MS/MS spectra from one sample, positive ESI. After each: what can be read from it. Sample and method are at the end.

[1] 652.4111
strong (>30%): 89.060 [C4H9O2+] 133.086 [C6H13O3+]
medium (5-30%): 70.065 87.044 [C4H7O2+] 177.112 [C8H17O4+]
weak (<5%): 107.070 131.070
Ion formula probably C28H62NO15+. Class: Organooxygen compounds. It comes off at 188 s.

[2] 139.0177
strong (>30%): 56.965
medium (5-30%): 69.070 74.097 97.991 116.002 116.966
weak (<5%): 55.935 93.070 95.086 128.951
Reads as inorganic or metal-containing ion. It comes off at 190 s.

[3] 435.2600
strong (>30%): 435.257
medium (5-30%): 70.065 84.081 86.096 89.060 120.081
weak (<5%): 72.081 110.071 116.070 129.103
Fragments with one fitting formula: 129.103 C6H13N2O+, 120.081 C8H10N+, 116.070 C5H10NO2+, 110.071 C5H8N3+, 89.060 C4H9O2+, 86.096 C5H12N+, 84.081 C5H10N+, 72.081 C4H10N+, 70.065 C4H8N+. Candidate ion formulas, none certain: C22H35N4O5+ (76% of fragment height). It comes off at 190 s.

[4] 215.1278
strong (>30%): 109.101 [C8H13+] 133.101 [C10H13+] 151.112 [C10H15O+] 215.128 [C11H19O4+ (precursor)]
medium (5-30%): 81.070 [C6H9+] 91.054 [C7H7+] 105.070 [C8H9+] 107.085 [C8H11+] 161.096 [C11H13O+] 179.107 [C11H15O2+]
A weak lead: FA 11:2;O2, C11H18O4, [M+H]+. It comes off at 191 s.

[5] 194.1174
strong (>30%): 135.044 [C8H7O2+] 194.117 [C11H16NO2+ (precursor)]
medium (5-30%): 58.066 [C3H8N+]
weak (<5%): 89.060 107.049 [C7H7O+] 138.066 149.060 177.054
Tentatively (4-carboxyphenyl)methyl-trimethylazanium, C[N+](C)(C)Cc1ccc(C(=O)O)cc1 (C11H16NO2, [M]+). It comes off at 192 s.
Ranked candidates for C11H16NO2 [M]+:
  (4-carboxyphenyl)methyl-trimethylazanium, C[N+](C)(C)Cc1ccc(C(=O)O)cc1 (0.56)
  (3-carboxyphenyl)methyl-trimethylazanium, C[N+](C)(C)Cc1cccc(C(=O)O)c1 (0.06)
  none of these (0.38)

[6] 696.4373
strong (>30%): 89.060 [C4H9O2+ (piece *CCOCCO)] 133.086 [C6H13O3+ (piece *CCOCCOCCO)]
medium (5-30%): 70.065 87.044 [C4H7O2+] 131.070 [C6H11O3+] 177.112 [C8H17O4+ (piece *CCOCCOCCOCCO)]
weak (<5%): 107.070
[M+NH4]+ of C30H62O16, probably HO-PEG15-OH, OCCOCCOCCOCCOCCOCCOCCOCCOCCOCCOCCOCCOCCOCCOCCO. Class: Organooxygen compounds. It comes off at 192 s.
Ranked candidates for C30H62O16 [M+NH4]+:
  HO-PEG15-OH, OCCOCCOCCOCCOCCOCCOCCOCCOCCOCCOCCOCCOCCOCCOCCO (0.89)
  none of these (0.11)

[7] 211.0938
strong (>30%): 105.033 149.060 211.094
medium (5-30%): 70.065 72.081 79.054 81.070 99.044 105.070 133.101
Fragments with one fitting formula: 81.070 C6H9+, 72.081 C4H10N+, 70.065 C4H8N+. It comes off at 193 s.

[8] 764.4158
strong (>30%): 86.096 [C5H12N+] 516.352 649.391 764.419 [C34H59N7NaO11+ (precursor)]
medium (5-30%): 70.065 [C4H8N+] 403.268 417.282 449.271 550.321 631.380
C34H59N7NaO11+; most likely C34H59N7O11 as [M+Na]+. No structure assigned. It comes off at 194 s.

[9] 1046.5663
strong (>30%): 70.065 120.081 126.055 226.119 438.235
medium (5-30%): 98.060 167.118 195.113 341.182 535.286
Fragments with one fitting formula: 167.118 C9H15N2O+, 126.055 C6H8NO2+, 120.081 C8H10N+, 98.060 C5H8NO+, 70.065 C4H8N+. It comes off at 196 s.

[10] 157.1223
strong (>30%): 55.055 [C4H7+] 69.070 [C5H9+] 81.070 [C6H9+] 93.070 [C7H9+] 95.085 [C7H11+] 97.101 [C7H13+] 121.101 [C9H13+] 139.112 [C9H15O+]
medium (5-30%): 79.054 [C6H7+] 97.065 [C6H9O+]
[M+H]+ of C9H16O2; a weak lead is Delta-nonalactone, CCCCC1CCCC(=O)O1 or something close to it. Class: Lactones. It comes off at 197 s.
Ranked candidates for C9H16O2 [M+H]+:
  Delta-nonalactone, CCCCC1CCCC(=O)O1 (0.28)
  -Nonanolactone, CCCCCC1CCC(=O)O1 (0.14)
  3-Methyl-4-octanolide, CCCCC1OC(=O)CC1C (0.05)
  4-Hydroxynonenal, CCCCCC(O)C=CC=O (0.03)
  none of these (0.50)

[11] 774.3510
strong (>30%): 70.065 [C4H8N+] 86.096 [C5H12N+] 158.045 [C6H8NO4+]
medium (5-30%): 88.039 [C3H6NO2+] 130.050 [C5H8NO3+] 203.066 [C7H11N2O5+] 231.062 273.071 [C10H13N2O7+] 388.099 501.180
C32H52N7O15+; most likely C32H51N7O15 as [M+H]+. No structure assigned. This scan alone may not settle the call. It comes off at 198 s.

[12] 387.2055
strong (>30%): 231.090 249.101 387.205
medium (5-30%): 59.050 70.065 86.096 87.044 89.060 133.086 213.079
Fragments with one fitting formula: 133.086 C6H13O3+, 89.060 C4H9O2+, 87.044 C4H7O2+, 86.096 C5H12N+, 70.065 C4H8N+, 59.050 C3H7O+. Candidate ion formulas, none certain: C17H31N4O4S+ (80% of fragment height). It comes off at 199 s.

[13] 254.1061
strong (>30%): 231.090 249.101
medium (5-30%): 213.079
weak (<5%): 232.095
Reads as metal adduct ion. It comes off at 199 s.

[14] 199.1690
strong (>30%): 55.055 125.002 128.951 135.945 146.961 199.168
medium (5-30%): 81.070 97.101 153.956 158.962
C12H23O2+; most likely C12H22O2 as [M+H]+. No structure assigned. Much of the strong signal is not assigned to this ion. It comes off at 201 s.

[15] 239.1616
strong (>30%): 239.161 [C12H24NaO3+ (precursor)]
medium (5-30%): 59.050 [C3H7O+] 89.060 95.086 [C7H11+] 111.044 111.081 [C7H11O+] 113.059 [C6H9O2+] 121.101 [C9H13+] 123.080 [C8H11O+] 133.085
Ion formula probably C12H24NaO3+. The call may need more than this one scan. It comes off at 201 s.

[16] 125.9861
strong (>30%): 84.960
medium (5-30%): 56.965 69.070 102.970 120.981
Probably not a sample metabolite as such: calcium adduct ion, CaC3H4NO2+. It comes off at 202 s.

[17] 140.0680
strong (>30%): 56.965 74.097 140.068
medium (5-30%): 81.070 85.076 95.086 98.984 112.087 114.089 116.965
Composition C5H11NNaO2+; not identified further. Another ion of the same compound would help confirm this. Much of the strong signal is not assigned to this ion. It comes off at 202 s.

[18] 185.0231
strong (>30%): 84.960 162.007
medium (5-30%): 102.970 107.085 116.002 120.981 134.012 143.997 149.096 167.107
Probably not a sample metabolite as such: calcium adduct ion, CaC5H9N2O3+. It comes off at 204 s.

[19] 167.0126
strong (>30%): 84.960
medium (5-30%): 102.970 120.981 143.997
Reads as inorganic or metal-containing ion. It comes off at 207 s.

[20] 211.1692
strong (>30%): 71.049 [C4H7O+] 105.033 105.070 [C8H9+] 107.086 [C8H11+] 135.117 [C10H15+] 149.060 175.148 [C13H19+]
medium (5-30%): 119.085 133.101 [C10H13+] 193.159 [C13H21O+]
C13H23O2+; most likely C13H22O2 as [M+H]+. No structure assigned. It comes off at 207 s.

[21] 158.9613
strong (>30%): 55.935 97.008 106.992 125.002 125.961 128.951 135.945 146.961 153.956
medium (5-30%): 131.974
Reads as inorganic or metal-containing ion. It comes off at 211 s.

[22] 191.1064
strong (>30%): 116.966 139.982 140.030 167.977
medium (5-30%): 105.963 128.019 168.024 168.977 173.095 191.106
Ion formula probably C12H15O2+. Possibly formed in the source. Much of the strong signal is not assigned to this ion. It comes off at 212 s.

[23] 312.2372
strong (>30%): 89.060 [C4H9O2+ (piece *CCOCCO)] 133.086 [C6H13O3+ (piece *CCOCCOCCO)] 295.211 [C14H31O6+]
medium (5-30%): 55.055 [C4H7+] 57.070 [C4H9+ (piece *CCCC)] 101.096 [C6H13O+ (piece *CCOCCCC)] 145.122 [C8H17O2+ (piece *CCOCCOCCCC)] 177.112 189.148 239.149 [C10H23O6+ (piece *OCCOCCOCCOCCOCCO)]
[M+NH4]+ of C14H30O6, probably 2-[2-[2-[2-(2-butoxyethoxy)ethoxy]ethoxy]ethoxy]ethanol, CCCCOCCOCCOCCOCCOCCO. Class: Organooxygen compounds. It comes off at 212 s.
Ranked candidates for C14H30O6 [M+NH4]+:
  2-[2-[2-[2-(2-butoxyethoxy)ethoxy]ethoxy]ethoxy]ethanol, CCCCOCCOCCOCCOCCOCCO (0.74)
  none of these (0.26)

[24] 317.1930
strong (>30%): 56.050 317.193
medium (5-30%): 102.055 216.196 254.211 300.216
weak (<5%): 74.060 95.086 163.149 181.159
Composition C14H30NaO6+; not identified further. Another ion of the same compound would help confirm this. It comes off at 213 s.

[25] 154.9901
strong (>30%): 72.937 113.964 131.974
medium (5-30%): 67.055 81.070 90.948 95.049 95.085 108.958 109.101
Reads as inorganic or metal-containing ion. It comes off at 214 s.

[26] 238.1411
strong (>30%): 238.141 [C11H21NNaO3+ (precursor)]
medium (5-30%): 89.060 95.085 [C7H11+] 107.086 [C8H11+]
weak (<5%): 80.995 [C2H2NaO2+] 85.065 [C5H9O+] 118.880 179.107 [C11H15O2+]
Ion formula probably C11H21NNaO3+. It comes off at 214 s.
Ranked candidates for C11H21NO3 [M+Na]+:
  N-(4-oxo-nonanoyl)-ethanolamine, CCCCCC(=O)CCC(=O)NCCO (0.12)
  none of these (0.88)

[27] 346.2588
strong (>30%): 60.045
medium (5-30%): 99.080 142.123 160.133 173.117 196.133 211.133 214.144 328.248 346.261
Candidate ion formulas, none certain: C18H36NO5+ (72% of fragment height). If right, neutral C18H35NO5, [M+H]+. If C18H36NO5+: main product ions: 328.248 C18H34NO4+, 214.144 C11H20NO3+, 173.117 C9H17O3+, 160.133 C8H18NO2+, 142.123 C8H16NO+, 99.080 C6H11O+, 60.045 C2H6NO+. It comes off at 217 s.

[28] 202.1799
strong (>30%): 55.055 [C4H7+] 69.070 [C5H9+] 81.070 [C6H9+] 83.086 [C6H11+] 84.960 149.132 [C11H17+] 156.175 [C10H22N+] 162.007 167.143 [C11H19O+] 184.170 [C11H22NO+]
C11H24NO2+; most likely C11H23NO2 as [M+H]+. No structure assigned. It comes off at 219 s.
Ranked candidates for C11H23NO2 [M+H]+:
  11-hydroxyundecanamide, NC(=O)CCCCCCCCCCO (0.12)
  3-hydroxyundecanamide, CCCCCCCCC(O)CC(N)=O (0.11)
  11-aminoundecanoicacid, NCCCCCCCCCCC(=O)O (0.05)
  none of these (0.72)

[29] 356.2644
strong (>30%): 89.060 [C4H9O2+] 133.086 [C6H13O3+]
medium (5-30%): 55.055 [C4H7+] 57.070 [C4H9+] 73.065 [C4H9O+] 101.096 [C6H13O+] 145.122 [C8H17O2+] 177.112 [C8H17O4+] 283.175 [C12H27O7+] 339.238 [C16H35O7+]
Tentatively CCCCOCCOCCOCCOCCOCCOCCO (C16H34O7, [M+NH4]+). Class: Organooxygen compounds. It comes off at 221 s.
Ranked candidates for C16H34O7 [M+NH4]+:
  CCCCOCCOCCOCCOCCOCCOCCO (0.70)
  CC(C)COCCOCCOCCOCCOCCOCCO (0.03)
  none of these (0.27)

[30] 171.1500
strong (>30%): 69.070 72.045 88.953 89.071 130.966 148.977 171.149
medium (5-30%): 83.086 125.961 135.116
Composition C9H19N2O+; not identified further. It comes off at 221 s.

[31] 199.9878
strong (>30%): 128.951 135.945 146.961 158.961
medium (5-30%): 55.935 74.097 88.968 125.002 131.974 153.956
Reads as inorganic or metal-containing ion. It comes off at 222 s.

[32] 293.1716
strong (>30%): 101.060 [C5H9O2+] 293.172 [C15H26NaO4+ (precursor)]
medium (5-30%): 81.070 [C6H9+] 95.049 [C6H7O+] 95.086 [C7H11+] 275.162 [C15H24NaO3+] 275.201
weak (<5%): 59.050 [C3H7O+] 109.102 [C8H13+] 119.085 [C9H11+]
Ion formula probably C15H26NaO4+. Another ion of the same compound would help confirm this. It comes off at 222 s.

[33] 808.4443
strong (>30%): 86.097 [C5H12N+] 120.081 [C8H10N+] 312.154 [C14H22N3O5+]
medium (5-30%): 181.061 [C8H9N2O3+] 199.071 [C8H11N2O4+] 217.082 233.165 [C14H21N2O+] 261.160 [C15H21N2O2+] 330.165 [C14H24N3O6+] 459.225 [C23H31N4O6+]
C38H62N7O12+; most likely C38H61N7O12 as [M+H]+. No structure assigned. It comes off at 224 s.

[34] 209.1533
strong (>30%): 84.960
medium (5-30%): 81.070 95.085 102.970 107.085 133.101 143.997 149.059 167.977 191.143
Composition C13H21O2+; not identified further. Much of the strong signal is not assigned to this ion. It comes off at 230 s.

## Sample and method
Organism: Homo sapiens
Acquired on: Q Exactive
Preparation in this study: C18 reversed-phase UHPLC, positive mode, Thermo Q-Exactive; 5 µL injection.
Time: 19:00
Method: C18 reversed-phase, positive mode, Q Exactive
Study: SEED - - part 1 Jan 2018
Keywords: SEED, Human
